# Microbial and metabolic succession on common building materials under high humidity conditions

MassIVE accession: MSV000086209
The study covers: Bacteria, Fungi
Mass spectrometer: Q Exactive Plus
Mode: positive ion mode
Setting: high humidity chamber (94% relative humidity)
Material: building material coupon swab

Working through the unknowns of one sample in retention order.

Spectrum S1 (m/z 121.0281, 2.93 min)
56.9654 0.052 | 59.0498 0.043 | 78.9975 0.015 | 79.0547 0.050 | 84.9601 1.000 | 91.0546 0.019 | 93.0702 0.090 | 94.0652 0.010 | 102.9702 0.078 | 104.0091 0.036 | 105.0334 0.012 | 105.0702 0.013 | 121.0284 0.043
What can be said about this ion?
Tentative composition C7H5O2+. This scan alone may not settle the call. Much of the strong signal is not assigned to this ion.

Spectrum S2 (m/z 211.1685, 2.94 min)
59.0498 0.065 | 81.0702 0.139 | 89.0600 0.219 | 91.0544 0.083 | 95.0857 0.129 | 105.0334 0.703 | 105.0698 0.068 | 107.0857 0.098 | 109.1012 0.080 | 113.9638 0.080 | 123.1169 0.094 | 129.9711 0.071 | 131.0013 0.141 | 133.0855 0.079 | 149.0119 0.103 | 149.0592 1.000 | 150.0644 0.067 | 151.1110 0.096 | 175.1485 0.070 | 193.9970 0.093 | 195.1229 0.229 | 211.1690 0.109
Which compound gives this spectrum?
Likely formula C13H22O2 ([M+H]+, ion C13H23O2+). Much of the strong signal is not assigned to this ion.

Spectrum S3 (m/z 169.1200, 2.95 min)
67.0547 0.126 C5H7+ | 81.0703 0.325 C6H9+ (loss of C4H8O2) | 91.0548 0.128 C7H7+ (loss of C3H10O2) | 93.0701 0.703 C7H9+ (loss of C3H8O2) | 95.0859 0.184 C7H11+ (loss of C3H6O2) | 99.0443 0.056 C5H7O2+ (loss of C5H10) | 105.0700 0.125 C8H9+ (loss of C2H8O2) | 107.0856 1.000 C8H11+ (loss of C2H6O2) | 108.0890 0.065 | 109.0648 0.344 C7H9O+ (loss of C3H8O) | 109.1014 0.366 C8H13+ (loss of C2H4O2) | 111.0441 0.056 C6H7O2+ (loss of C4H10) | 111.0807 0.138 C7H11O+ (loss of C3H6O) | 123.0807 0.150 C8H11O+ (loss of C2H6O) | 123.1168 0.569 C9H15+ (loss of CH2O2) | 128.9507 0.204 | 132.9587 0.051 | 133.1008 0.461 C10H13+ (loss of 2 H2O) | 133.9273 0.056 | 151.0749 0.112 | 151.1113 0.339 C10H15O+ (loss of H2O) | 169.1223 0.141 C10H17O2+ precursor
What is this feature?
Likely formula C10H16O2 ([M+H]+, ion C10H17O2+).

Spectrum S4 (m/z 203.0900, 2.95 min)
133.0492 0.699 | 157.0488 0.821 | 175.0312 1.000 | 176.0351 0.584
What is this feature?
Tentative composition C9H15O5+. This scan alone may not settle the call.

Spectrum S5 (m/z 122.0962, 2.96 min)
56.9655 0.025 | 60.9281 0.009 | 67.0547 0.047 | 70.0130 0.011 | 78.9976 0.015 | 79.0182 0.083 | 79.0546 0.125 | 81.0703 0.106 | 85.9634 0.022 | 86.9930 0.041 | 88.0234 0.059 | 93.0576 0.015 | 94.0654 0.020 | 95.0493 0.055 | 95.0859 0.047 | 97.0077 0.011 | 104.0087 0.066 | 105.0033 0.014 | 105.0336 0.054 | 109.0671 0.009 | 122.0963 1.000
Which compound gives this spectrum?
The ion is C8H12N+. This scan alone may not settle the call.

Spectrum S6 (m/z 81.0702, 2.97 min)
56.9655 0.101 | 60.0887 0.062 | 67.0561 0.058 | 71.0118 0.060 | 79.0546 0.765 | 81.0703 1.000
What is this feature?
Formula candidates: C6H9+ (score 0.42, explains 45%). Low-mass fragments fit 79.0546 C6H7+.

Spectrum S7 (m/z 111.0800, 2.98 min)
52.9258 0.028 | 55.0185 0.031 | 55.0548 0.194 C4H7+ (loss of C3H4O) | 56.9653 0.264 | 67.0548 0.062 C5H7+ (loss of C2H4O) | 69.0704 1.000 C5H9+ (loss of C2H2O) | 74.9315 0.061 | 79.0183 0.174 | 83.0494 0.068 C5H7O+ (loss of C2H4) | 83.0861 0.043 C6H11+ (loss of CO) | 84.9054 0.035 | 88.0043 0.124 | 88.0234 0.081 | 91.0544 0.079 | 93.0698 0.267 C7H9+ (loss of H2O) | 95.0496 0.067 C6H7O+ (loss of CH4) | 96.0445 0.407 | 111.0803 0.823 C7H11O+ precursor
Identity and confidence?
Likely formula C7H10O ([M+H]+, ion C7H11O+). Class: Organooxygen compounds.
Structure candidates for C7H10O [M+H]+, most likely first: hepta-3,5-dien-2-one, CC=CC=CC(C)=O 0.06 | 4-methylhexa-3,5-dien-2-one, C=CC(C)=CC(C)=O 0.06 | not listed 0.88

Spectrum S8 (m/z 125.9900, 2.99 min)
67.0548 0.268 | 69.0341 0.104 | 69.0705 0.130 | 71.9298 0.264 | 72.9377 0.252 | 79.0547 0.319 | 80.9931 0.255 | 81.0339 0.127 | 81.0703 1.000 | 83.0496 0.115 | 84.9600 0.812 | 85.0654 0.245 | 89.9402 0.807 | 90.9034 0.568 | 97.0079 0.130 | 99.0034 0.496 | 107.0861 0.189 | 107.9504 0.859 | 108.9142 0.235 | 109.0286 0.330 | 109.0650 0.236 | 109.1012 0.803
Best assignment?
No annotation.

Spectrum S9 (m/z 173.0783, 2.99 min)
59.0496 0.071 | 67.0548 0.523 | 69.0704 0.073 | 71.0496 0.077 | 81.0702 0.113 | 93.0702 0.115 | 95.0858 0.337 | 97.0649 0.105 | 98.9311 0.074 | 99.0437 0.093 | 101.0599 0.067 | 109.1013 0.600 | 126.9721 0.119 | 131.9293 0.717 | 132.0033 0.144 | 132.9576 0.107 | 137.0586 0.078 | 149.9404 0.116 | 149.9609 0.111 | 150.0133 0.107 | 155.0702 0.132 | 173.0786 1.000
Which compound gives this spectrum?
Tentative composition C6H14NaO4+. The call may need more than this one scan. Much of the strong signal is not assigned to this ion.

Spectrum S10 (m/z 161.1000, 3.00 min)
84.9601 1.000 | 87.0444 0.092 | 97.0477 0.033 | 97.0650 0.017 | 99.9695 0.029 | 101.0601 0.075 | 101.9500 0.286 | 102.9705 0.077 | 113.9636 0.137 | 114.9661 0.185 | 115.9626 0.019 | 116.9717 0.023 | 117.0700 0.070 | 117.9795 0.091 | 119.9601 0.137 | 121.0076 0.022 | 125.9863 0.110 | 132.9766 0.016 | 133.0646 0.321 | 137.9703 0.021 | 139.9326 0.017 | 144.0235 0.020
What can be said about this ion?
Unassigned.

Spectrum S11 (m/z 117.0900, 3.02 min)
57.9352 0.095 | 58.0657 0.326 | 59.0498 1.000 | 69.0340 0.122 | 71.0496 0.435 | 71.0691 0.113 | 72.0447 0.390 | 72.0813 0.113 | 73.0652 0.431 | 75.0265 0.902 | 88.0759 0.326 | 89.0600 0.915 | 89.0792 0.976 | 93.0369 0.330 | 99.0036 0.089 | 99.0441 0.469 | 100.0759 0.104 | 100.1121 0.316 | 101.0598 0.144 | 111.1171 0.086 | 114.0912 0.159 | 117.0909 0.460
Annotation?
The ion is C6H13O2+. Much of the strong signal is not assigned to this ion.

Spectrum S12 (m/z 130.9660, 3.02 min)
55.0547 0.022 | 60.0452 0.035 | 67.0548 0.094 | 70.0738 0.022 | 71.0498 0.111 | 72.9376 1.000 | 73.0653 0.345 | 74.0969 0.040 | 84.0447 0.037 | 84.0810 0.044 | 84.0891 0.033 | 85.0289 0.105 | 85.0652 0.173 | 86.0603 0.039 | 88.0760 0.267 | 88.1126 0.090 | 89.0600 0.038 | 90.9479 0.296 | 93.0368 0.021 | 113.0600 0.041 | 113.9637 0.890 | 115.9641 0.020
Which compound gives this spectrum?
Probably not a sample metabolite as such: iron adduct ion, FeC2H5NO2+.

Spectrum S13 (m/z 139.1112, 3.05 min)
55.0185 0.023 | 55.0550 0.016 | 56.9654 0.096 | 67.0548 0.021 | 69.0703 0.163 C5H9+ (loss of C4H6O) | 79.0546 0.081 C6H7+ (loss of C3H8O) | 81.0703 0.109 C6H9+ (loss of C3H6O) | 83.0496 0.379 C5H7O+ (loss of C4H8) | 83.0857 0.019 | 84.9600 1.000 | 90.9479 0.016 | 93.0701 0.254 C7H9+ (loss of C2H6O) | 95.0495 0.017 | 95.0858 0.132 C7H11+ (loss of C2H4O) | 97.0649 0.105 C6H9O+ (loss of C3H6) | 98.9615 0.026 | 98.9842 0.016 | 102.9703 0.088 | 121.0286 0.082 | 121.0650 0.018 | 121.1011 0.198 C9H13+ (loss of H2O) | 139.1114 0.323 C9H15O+ precursor
What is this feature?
The ion is C9H15O+.
Structure candidates for C9H14O [M+H]+, most likely first: Trans,cis-2,6-Nonadienal, CCC=CCCC=CC=O 0.14 | 7-methyloct-6-en-1-yn-3-ol, C#CC(O)CCC=C(C)C 0.05 | CC(C)C1C=CC(=O)CC1 0.05 | not listed 0.76

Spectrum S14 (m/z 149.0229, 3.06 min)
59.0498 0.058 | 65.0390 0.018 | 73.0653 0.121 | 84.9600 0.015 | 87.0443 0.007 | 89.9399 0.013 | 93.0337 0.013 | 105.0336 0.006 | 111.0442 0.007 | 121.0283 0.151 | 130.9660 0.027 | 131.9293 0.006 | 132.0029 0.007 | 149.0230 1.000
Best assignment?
The ion is C8H5O3+. This scan alone may not settle the call.

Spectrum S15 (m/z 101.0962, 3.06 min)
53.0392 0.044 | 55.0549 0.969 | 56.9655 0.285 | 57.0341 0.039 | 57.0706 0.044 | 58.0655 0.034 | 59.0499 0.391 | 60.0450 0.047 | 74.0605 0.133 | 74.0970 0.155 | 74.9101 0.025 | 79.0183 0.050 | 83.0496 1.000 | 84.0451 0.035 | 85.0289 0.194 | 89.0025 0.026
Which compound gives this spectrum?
The ion is C6H13O+. This scan alone may not settle the call.
